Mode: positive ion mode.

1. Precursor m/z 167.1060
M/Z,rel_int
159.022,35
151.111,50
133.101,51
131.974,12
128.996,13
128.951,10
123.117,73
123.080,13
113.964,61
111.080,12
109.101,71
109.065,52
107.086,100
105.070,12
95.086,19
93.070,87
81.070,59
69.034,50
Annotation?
Likely formula C10H14O2 ([M+H]+, ion C10H15O2+). It comes off at 7.3 min.
Peak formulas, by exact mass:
  123.117 C9H15+
  123.080 C8H11O+
  111.080 C7H11O+
  109.101 C8H13+
  109.065 C7H9O+
  107.086 C8H11+
  105.070 C8H9+
  95.086 C7H11+
  93.070 C7H9+
  81.070 C6H9+
  69.034 C4H5O+
Ranked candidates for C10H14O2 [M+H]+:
  Nepetalactone, CC1=COC(=O)C2C(C)CCC12, p=7%
  Wine lactone, CC1=CC2OC(=O)C(C)C2CC1, p=4%
  none of these, p=89%

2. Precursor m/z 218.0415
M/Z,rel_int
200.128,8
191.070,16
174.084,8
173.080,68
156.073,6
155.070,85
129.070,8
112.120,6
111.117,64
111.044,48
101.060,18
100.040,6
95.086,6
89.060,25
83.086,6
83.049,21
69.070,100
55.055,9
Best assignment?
Composition C9H9NNaO4+; not identified further. Another ion of the same compound would help confirm this. It comes off at 7.3 min.

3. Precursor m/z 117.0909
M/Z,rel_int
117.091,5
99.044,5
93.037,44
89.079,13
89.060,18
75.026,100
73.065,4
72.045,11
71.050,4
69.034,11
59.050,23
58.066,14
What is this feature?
Likely formula C6H12O2 ([M+H]+, ion C6H13O2+). Some main peaks are unassigned, so the spectrum may be mixed. It comes off at 7.5 min.

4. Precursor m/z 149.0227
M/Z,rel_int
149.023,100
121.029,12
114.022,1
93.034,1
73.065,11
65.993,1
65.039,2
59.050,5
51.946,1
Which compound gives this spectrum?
Composition C8H5O3+; not identified further. Possibly formed in the source. It comes off at 7.5 min.

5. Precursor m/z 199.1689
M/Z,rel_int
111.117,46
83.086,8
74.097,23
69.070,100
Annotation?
Likely formula C12H22O2 ([M+H]+, ion C12H23O2+). It comes off at 7.2 min.
Peak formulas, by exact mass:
  111.117 C8H15+
  83.086 C6H11+
  69.070 C5H9+

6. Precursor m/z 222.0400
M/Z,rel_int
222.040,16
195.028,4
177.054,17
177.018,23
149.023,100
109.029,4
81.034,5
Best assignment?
Best ion formula, uncertain: C10H8NO5+. It comes off at 7.4 min.
Peak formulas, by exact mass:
  222.040 precursor
  195.028 C9H7O5+
  177.018 C9H5O4+
  149.023 C8H5O3+
  109.029 C6H5O2+
  81.034 C5H5O+

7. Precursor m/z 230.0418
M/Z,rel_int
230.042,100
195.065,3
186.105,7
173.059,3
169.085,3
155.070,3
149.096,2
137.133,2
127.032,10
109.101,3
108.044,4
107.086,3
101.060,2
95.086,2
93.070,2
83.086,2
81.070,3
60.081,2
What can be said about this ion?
Composition C10H9NNaO4+; not identified further. Another ion of the same compound would help confirm this. It comes off at 7.5 min.

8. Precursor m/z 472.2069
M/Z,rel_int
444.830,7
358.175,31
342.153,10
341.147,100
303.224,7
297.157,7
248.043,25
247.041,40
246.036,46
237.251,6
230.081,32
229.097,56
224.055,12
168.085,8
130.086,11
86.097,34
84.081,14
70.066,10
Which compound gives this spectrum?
Low-mass fragments fit 86.097 C5H12N+, 84.081 C5H10N+, 70.066 C4H8N+. Often a marker: 86.097 (leucine or isoleucine immonium); isomers are possible. Tentative formulas, best first: C24H30N3O7+ (score 0.11, explains 85%). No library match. It comes off at 7.5 min.

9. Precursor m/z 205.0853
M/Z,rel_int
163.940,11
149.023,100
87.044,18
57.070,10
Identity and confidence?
[M+H-H2O]+ of C12H14O4; best candidate, uncertain: Monobutyl phthalate, CCCCOC(=O)c1ccccc1C(=O)O. It comes off at 7.2 min.
Peak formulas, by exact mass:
  149.023 C8H5O3+
  87.044 C4H7O2+
  57.070 C4H9+
Ranked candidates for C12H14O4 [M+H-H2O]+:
  Monobutyl phthalate, CCCCOC(=O)c1ccccc1C(=O)O, p=65%
  none of these, p=35%

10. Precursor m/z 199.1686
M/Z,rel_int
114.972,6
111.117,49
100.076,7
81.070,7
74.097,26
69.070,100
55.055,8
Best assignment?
Likely formula C12H22O2 ([M+H]+, ion C12H23O2+). It comes off at 7.6 min.
Peak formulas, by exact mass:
  111.117 C8H15+
  81.070 C6H9+
  69.070 C5H9+
  55.055 C4H7+

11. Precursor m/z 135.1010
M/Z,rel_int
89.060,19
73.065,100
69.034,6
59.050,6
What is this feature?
[M+H]+ of C6H14O3, probably 2-(2-Ethoxyethoxy)ethanol, CCOCCOCCO. Class: Organooxygen compounds. It comes off at 7.2 min.
Peak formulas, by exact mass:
  89.060 C4H9O2+
  73.065 C4H9O+
  69.034 C4H5O+
  59.050 C3H7O+
Ranked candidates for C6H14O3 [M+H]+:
  2-(2-Ethoxyethoxy)ethanol, CCOCCOCCO, p=80%
  none of these, p=20%

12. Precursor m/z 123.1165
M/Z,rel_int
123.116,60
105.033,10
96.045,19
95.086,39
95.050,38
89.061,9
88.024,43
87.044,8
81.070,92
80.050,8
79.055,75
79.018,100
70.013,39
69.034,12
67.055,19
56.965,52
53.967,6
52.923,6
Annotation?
Best ion formula, uncertain: C9H15+. Possibly formed in the source. It comes off at 7.5 min.

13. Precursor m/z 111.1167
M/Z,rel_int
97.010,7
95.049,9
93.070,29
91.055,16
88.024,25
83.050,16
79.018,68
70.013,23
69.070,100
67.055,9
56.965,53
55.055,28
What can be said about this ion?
Composition C8H15+; not identified further. A better scan would help confirm this. It comes off at 7.5 min.

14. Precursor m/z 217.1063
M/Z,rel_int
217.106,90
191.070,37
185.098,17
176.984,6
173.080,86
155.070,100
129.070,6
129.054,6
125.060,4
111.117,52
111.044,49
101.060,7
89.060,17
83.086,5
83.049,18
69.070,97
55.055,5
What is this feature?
Likely formula C10H16O5 ([M+H]+, ion C10H17O5+). It comes off at 7.1 min.
Peak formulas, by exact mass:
  217.106 precursor
  173.080 C8H13O4+
  155.070 C8H11O3+
  129.054 C6H9O3+
  125.060 C7H9O2+
  111.117 C8H15+
  111.044 C6H7O2+
  101.060 C5H9O2+
  89.060 C4H9O2+
  83.086 C6H11+
  83.049 C5H7O+
  69.070 C5H9+
  55.055 C4H7+
Ranked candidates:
  Lactone G (AA-DEG), O=C1CCCCC(=O)OCCOCCO1 as [M+H]+, p=30%
  bis(2-hydroxyethyl) hexanedioate, O=C(CCCCC(=O)OCCO)OCCO as [M+H-H2O]+, p=10%
  6-[2-(2-hydroxyethoxy)ethoxy]-6-oxohexanoic acid, O=C(O)CCCCC(=O)OCCOCCO as [M+H-H2O]+, p=3%
  none of these, p=57%

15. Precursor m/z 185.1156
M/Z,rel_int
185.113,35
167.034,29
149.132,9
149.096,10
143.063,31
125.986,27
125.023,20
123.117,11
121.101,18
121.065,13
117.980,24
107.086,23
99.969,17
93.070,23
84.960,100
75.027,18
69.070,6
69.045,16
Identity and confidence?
Composition C10H17O3+; not identified further. A better scan would help confirm this. Some main peaks are unassigned, so the spectrum may be mixed. It comes off at 7.2 min.

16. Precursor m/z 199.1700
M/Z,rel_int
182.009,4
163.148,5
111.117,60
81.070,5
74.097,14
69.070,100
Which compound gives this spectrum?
Likely formula C12H22O2 ([M+H]+, ion C12H23O2+). It comes off at 7.4 min.
Peak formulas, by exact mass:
  163.148 C12H19+
  111.117 C8H15+
  81.070 C6H9+
  69.070 C5H9+

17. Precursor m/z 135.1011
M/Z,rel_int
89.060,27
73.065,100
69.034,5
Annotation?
[M+H]+ of C6H14O3, probably 2-(2-Ethoxyethoxy)ethanol, CCOCCOCCO. Class: Organooxygen compounds. It comes off at 7.5 min.
Peak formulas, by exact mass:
  89.060 C4H9O2+
  73.065 C4H9O+
  69.034 C4H5O+
Ranked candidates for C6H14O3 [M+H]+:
  2-(2-Ethoxyethoxy)ethanol, CCOCCOCCO, p=80%
  none of these, p=20%

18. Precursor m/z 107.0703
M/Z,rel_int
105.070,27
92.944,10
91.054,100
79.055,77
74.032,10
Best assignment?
Likely formula C4H10O3 ([M+H]+, ion C4H11O3+). Some main peaks are unassigned, so the spectrum may be mixed. It comes off at 7.4 min.

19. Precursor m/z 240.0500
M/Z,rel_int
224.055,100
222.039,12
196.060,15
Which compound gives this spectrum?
Best ion formula, uncertain: C10H10NO6+. It comes off at 7.4 min.

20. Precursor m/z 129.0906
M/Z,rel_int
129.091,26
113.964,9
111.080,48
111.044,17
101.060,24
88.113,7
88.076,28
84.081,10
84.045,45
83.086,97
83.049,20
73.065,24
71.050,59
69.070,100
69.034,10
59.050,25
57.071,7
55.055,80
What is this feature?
Mass differences fit H2O to 111.080, C2H4 to 101.060, CH2O2 to 83.086, C2H4O2 to 69.070. Low-mass fragments fit 111.080 C7H11O+, 101.060 C5H9O2+, 88.076 C4H10NO+, 84.081 C5H10N+, 84.045 C4H6NO+, 83.086 C6H11+, 83.049 C5H7O+, 73.065 C4H9O+, 71.050 C4H7O+, 69.070 C5H9+, 69.034 C4H5O+, 59.050 C3H7O+, 57.071 C4H9+, 55.055 C4H7+. Often a marker: 84.045 (glutamate or glutamine fragment); isomers are possible. No formula scored well. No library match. It comes off at 7.4 min.

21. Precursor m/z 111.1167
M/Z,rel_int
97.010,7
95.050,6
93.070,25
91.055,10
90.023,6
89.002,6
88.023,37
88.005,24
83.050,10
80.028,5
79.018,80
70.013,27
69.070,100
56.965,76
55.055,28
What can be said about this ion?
Composition C8H15+; not identified further. A better scan would help confirm this. It comes off at 7.2 min.

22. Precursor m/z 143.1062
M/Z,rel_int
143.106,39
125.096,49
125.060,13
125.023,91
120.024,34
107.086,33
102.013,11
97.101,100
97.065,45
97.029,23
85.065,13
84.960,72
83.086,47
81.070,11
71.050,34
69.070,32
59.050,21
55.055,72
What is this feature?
Likely formula C8H14O2 ([M+H]+, ion C8H15O2+). It comes off at 7.4 min.
Peak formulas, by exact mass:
  143.106 precursor
  125.096 C8H13O+
  107.086 C8H11+
  97.101 C7H13+
  97.065 C6H9O+
  85.065 C5H9O+
  83.086 C6H11+
  81.070 C6H9+
  71.050 C4H7O+
  69.070 C5H9+
  59.050 C3H7O+
  55.055 C4H7+

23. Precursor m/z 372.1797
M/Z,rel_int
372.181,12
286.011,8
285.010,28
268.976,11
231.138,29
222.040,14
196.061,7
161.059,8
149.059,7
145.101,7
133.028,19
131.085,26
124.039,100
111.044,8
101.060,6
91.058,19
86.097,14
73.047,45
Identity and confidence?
Likely formula C21H25NO5 ([M+H]+, ion C21H26NO5+). It comes off at 7.2 min.
Peak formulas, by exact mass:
  372.181 precursor
  231.138 C15H19O2+
  222.040 C10H8NO5+
  196.061 C9H10NO4+
  161.059 C10H9O2+
  149.059 C9H9O2+
  145.101 C11H13+
  133.028 C8H5O2+
  131.085 C10H11+
  124.039 C6H6NO2+
  111.044 C6H7O2+
  101.060 C5H9O2+
  86.097 C5H12N+

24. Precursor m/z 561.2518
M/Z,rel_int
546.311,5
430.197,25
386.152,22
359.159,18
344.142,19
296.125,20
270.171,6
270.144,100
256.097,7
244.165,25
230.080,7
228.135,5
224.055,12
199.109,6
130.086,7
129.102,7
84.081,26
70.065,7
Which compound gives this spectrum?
Low-mass fragments fit 130.086 C6H12NO2+, 129.102 C6H13N2O+, 84.081 C5H10N+, 70.065 C4H8N+. Often a marker: 84.081 (lysine or pipecolate immonium); isomers are possible. No formula scored well. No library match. It comes off at 7.5 min.

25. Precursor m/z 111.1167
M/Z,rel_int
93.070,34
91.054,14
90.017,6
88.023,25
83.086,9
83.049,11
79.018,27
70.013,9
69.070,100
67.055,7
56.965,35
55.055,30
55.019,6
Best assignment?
Composition C8H15+; not identified further. A better scan would help confirm this. It comes off at 7.4 min.

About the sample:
Organisms in the study include: Bacteria, Fungi
Acquired on: Q Exactive Plus
Study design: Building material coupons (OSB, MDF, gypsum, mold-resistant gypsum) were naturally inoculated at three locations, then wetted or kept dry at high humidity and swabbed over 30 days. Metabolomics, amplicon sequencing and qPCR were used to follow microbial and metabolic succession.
Material: building material coupon swab
Setting: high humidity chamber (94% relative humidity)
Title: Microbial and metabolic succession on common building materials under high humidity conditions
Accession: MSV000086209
